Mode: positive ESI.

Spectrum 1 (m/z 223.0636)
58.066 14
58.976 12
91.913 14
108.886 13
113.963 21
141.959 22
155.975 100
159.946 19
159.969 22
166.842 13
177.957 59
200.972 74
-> Reads as inorganic or metal-containing ion. Elutes at 8.3 min.

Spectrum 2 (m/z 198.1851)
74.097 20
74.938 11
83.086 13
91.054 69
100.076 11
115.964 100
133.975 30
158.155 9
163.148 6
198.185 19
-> Tentative composition C12H24NO+. Much of the strong signal is not assigned to this ion. Elutes at 8.3 min.

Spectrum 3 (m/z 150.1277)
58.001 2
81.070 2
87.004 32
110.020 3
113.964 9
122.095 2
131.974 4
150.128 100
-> Tentative composition C10H16N+. Elutes at 8.3 min.

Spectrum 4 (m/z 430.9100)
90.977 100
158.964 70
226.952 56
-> Reads as inorganic or metal-containing ion. Elutes at 8.3 min.

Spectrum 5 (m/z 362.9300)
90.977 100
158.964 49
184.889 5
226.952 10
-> Reads as salt cluster ion (C2H9O10SNa6+). Elutes at 8.4 min.

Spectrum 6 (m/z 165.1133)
59.061 6 C2H7N2+
83.061 32 C4H7N2+ (loss of C4H6N2)
83.930 5
107.061 51 C6H7N2+ (loss of C2H6N2)
115.964 32
116.016 5
124.087 59 C6H10N3+ (loss of C2H3N)
125.083 6 C5H9N4+ (loss of C3H4)
137.096 9
142.967 100
148.087 68 C8H10N3+ (loss of NH3)
165.114 48 precursor
-> Tentative composition C8H13N4+. Elutes at 8.4 min.

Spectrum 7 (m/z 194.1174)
58.066 17 C3H8N+
111.969 10
112.967 5
129.979 4
130.967 4
135.044 55 C8H7O2+ (loss of C3H9N)
148.978 7
194.118 100 precursor
-> Ion C11H16NO2+, likely [M]+ of C11H16NO2; structure open. Elutes at 8.4 min.
Possible structures for C11H16NO2 [M]+ (probability): (4-carboxyphenyl)methyl-trimethylazanium, C[N+](C)(C)Cc1ccc(C(=O)O)cc1, p=0.53; other, p=0.47

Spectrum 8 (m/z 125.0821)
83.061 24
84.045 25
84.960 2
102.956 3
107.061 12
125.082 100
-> Composition C5H9N4+; not identified further. This scan alone may not settle the call. Elutes at 8.4 min.

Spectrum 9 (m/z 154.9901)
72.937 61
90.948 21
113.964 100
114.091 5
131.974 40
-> Reads as inorganic or metal-containing ion. Elutes at 8.6 min.

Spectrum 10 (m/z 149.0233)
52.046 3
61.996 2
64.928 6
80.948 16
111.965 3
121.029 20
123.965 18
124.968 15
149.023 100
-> Composition C8H5O3+; not identified further. Elutes at 8.6 min.

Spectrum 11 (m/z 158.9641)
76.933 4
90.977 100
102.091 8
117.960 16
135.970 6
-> Reads as inorganic or metal-containing ion. Elutes at 8.6 min.

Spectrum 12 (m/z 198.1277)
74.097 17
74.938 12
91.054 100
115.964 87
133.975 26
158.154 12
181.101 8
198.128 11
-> Composition C14H16N+; not identified further. Much of the strong signal is not assigned to this ion. Elutes at 8.6 min.

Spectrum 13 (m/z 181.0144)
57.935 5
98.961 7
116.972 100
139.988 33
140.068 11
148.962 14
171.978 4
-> Reads as inorganic or metal-containing ion. Elutes at 8.7 min.

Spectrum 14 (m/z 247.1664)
57.070 13 C4H9+
124.087 100 C6H10N3+
149.024 12
-> Composition C12H19N6+; not identified further. This scan alone may not settle the call. Elutes at 8.7 min.

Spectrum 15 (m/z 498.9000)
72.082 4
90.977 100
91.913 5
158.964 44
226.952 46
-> Reads as salt cluster ion (C7H3O10F6Na6+). Elutes at 8.7 min.

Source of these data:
Organism or sample type: Rattus norvegicus
MS platform: Q Exactive
Preparation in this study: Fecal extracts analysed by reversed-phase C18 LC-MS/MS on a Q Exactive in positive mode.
Run details: material: feces; setting: normal light-dark cycle; treatment: control diet
Dataset: ONR Primary - Rat - fecal
